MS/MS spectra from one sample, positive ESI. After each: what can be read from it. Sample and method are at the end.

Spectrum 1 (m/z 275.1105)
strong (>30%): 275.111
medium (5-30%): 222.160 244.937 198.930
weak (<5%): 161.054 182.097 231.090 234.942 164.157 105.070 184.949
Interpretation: Ion formula probably C10H20NaO7+. This ion alone may not settle the call. RT = 1.6 min

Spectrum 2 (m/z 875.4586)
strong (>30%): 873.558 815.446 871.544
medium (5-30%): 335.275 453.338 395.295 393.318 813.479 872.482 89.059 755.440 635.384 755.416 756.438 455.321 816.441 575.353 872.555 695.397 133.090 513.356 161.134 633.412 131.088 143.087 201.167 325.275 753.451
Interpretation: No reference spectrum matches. Formula: undetermined. Losses from the precursor: C6H12O6 to 695.397. Small ions: 161.134 C12H17+. RT = 6.5 min

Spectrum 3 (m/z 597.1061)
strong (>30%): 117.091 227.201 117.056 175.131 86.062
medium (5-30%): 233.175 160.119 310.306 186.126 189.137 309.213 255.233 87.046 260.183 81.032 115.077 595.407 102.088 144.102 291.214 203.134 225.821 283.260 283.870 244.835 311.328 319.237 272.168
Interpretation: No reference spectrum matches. Formula: undetermined. Small ions: 117.056 C5H9O3+, 115.077 C6H11O2+. RT = 8.8 min

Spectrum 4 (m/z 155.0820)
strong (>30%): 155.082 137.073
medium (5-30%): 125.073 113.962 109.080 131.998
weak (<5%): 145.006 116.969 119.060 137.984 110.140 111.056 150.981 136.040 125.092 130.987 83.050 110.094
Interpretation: Likely formula C7H10N2O2 ([M+H]+, ion C7H11N2O2+). RT = 0.5 min

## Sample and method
Organism: Homo sapiens
MS platform: maXis
Study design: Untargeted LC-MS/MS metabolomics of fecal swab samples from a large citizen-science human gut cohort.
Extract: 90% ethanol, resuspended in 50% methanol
Material: feces
Clinical group: unhealthy (not otherwise specified)
Title: AmericanGut3K dataset
Tags: Fecal
